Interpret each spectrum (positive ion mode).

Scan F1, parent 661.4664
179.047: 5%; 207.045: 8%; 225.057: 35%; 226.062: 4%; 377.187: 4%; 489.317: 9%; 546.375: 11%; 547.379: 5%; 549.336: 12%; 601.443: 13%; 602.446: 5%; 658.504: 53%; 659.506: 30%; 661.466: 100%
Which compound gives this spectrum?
Best ion formula, uncertain: C37H66NaO8+. Observed at 10.2 min.

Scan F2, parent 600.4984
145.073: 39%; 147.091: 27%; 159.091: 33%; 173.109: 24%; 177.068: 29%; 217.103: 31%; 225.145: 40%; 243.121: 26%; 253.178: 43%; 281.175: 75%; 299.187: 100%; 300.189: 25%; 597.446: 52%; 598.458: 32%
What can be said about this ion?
Small ions: 147.091 C9H11N2+. Observed at 10.3 min.

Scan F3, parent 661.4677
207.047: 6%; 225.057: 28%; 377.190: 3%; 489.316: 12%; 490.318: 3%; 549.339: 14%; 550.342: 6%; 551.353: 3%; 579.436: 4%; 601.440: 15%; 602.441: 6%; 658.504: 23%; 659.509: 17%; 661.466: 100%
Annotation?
Best ion formula, uncertain: C37H66NaO8+. Observed at 10.3 min.

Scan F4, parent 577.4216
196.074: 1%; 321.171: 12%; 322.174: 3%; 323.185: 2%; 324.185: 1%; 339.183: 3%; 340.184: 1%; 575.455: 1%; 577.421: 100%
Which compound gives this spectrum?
Formula candidates: C33H57N2O6+ 0.14. Observed at 10.3 min.

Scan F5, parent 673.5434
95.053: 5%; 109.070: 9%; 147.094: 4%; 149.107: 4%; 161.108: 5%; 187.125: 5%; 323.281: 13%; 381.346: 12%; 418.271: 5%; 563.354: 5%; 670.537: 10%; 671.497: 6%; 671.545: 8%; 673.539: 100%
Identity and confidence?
Best ion formula, uncertain: C42H73O6+. This scan alone may not settle the call. Observed at 10.5 min.

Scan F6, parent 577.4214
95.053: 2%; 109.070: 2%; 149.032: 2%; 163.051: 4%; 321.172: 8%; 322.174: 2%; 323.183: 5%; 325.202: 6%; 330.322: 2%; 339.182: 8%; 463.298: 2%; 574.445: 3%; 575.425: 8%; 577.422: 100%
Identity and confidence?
Unknown. Observed at 10.5 min.

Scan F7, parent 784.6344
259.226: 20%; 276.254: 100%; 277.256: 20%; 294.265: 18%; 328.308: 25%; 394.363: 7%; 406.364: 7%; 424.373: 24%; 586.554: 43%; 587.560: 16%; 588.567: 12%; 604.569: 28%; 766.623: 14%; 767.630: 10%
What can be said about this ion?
Neutral losses: H2O to 766.623, C6H12O6 to 604.569. Observed at 10.5 min.

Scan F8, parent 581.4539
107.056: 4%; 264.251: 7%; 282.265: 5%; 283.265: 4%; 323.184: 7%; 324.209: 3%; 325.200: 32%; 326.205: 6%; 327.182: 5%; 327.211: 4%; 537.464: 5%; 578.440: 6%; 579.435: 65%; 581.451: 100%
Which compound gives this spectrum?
Formula candidates: C33H61N2O6+ 0.15. Observed at 10.6 min.

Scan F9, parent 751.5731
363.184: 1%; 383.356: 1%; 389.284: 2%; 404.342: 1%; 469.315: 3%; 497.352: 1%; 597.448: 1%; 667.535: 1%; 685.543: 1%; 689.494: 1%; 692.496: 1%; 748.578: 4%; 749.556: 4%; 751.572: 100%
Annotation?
Best ion formula, uncertain: C41H81N2NaO6P+. Observed at 10.7 min.
Assigned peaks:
m/z 389.284 C28H37O+
m/z 469.315 C23H47N2NaO4P+
m/z 497.352 C27H50N2O4P+
m/z 751.572 precursor

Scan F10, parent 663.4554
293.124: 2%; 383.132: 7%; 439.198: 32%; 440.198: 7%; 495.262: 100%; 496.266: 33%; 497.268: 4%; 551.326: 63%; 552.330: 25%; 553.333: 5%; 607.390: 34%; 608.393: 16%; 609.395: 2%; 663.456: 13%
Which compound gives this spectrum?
The ion is C42H64O4P+. This scan alone may not settle the call. Observed at 11.0 min.

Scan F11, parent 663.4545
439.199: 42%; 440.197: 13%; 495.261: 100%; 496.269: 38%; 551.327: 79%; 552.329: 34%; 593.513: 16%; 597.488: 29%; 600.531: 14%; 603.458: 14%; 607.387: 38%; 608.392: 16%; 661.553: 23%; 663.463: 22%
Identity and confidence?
The ion is C42H64O4P+. Much of the strong signal is not assigned to this ion. Observed at 11.1 min.

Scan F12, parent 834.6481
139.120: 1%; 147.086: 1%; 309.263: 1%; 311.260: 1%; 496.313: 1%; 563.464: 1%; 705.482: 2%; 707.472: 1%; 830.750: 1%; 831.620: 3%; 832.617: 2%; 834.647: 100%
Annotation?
Best ion formula, uncertain: C47H89NNaO9+. Another ion of the same compound would help confirm this. Observed at 11.2 min.

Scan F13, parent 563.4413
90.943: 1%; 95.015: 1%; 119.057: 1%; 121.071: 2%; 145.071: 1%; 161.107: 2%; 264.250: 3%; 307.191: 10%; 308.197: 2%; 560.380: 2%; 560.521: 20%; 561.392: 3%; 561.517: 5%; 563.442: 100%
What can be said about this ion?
Small ions: 161.107 C10H13N2+. Observed at 11.4 min.

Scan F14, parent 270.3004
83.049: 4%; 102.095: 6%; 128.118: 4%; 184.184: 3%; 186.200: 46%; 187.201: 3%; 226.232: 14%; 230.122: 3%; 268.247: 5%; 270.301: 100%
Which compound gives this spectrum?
No annotation. Observed at 11.9 min.

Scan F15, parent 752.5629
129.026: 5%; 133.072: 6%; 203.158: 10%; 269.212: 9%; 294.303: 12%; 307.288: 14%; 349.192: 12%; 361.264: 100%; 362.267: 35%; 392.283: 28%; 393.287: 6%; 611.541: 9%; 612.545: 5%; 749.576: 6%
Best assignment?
Best ion formula, uncertain: C43H79NO7P+. This scan alone may not settle the call. Observed at 12.2 min.

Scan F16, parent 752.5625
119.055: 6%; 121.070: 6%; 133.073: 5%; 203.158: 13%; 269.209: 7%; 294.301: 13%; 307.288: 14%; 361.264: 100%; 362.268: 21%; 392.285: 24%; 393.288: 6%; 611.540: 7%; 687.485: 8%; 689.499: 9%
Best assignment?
A weak lead: PE O-38:5, C43H78NO7P, [M+H]+. This scan alone may not settle the call. Observed at 12.2 min.
Assigned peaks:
m/z 611.540 C41H71O3+

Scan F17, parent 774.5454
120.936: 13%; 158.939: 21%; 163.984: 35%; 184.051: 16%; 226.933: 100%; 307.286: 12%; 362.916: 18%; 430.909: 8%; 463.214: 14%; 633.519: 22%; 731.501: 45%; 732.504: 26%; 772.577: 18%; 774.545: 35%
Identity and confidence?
Best ion formula, uncertain: C43H78NNaO7P+. Another ion of the same compound would help confirm this. Observed at 12.2 min.

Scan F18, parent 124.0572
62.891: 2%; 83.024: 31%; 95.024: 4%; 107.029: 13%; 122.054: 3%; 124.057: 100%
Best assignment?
Neutral losses: NH3 to 107.029. Observed at 12.2 min.

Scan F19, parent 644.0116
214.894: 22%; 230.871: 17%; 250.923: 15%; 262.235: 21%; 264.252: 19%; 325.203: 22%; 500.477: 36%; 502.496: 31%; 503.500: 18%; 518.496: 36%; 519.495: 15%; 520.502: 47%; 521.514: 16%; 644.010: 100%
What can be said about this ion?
Reads as inorganic or metal-containing ion. This scan alone may not settle the call. Observed at 12.4 min.

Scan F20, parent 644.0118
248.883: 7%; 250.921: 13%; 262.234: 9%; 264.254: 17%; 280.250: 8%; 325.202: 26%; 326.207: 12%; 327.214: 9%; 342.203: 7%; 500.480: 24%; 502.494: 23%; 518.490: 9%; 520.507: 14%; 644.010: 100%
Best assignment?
Reads as inorganic or metal-containing ion. This scan alone may not settle the call. Observed at 12.4 min.

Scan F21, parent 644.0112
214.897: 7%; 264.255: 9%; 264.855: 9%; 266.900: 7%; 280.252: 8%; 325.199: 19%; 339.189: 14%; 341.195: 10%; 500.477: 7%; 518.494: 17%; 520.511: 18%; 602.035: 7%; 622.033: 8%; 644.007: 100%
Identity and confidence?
Reads as inorganic or metal-containing ion. This scan alone may not settle the call. Observed at 12.5 min.

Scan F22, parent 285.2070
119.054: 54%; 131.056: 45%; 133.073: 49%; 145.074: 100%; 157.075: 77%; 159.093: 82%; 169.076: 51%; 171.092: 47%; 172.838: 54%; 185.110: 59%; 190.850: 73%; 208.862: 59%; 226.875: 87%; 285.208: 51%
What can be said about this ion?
Not annotated. Observed at 12.5 min.

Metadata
Organism or sample type: Sarcophyton trocheliophorum
Mass spectrometer: maXis
Study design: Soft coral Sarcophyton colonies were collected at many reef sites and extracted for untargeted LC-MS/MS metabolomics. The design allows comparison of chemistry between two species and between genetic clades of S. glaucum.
Sample: latitude and longitude as deposited: 7.70 N, 134.56 E; extract: dichloromethane-methanol (1:1); material: soft coral tissue, dried; method: C18 reverse phase, ESI positive, maXis
Study: Sarcophyton coral samples from Palau
Tags: coral
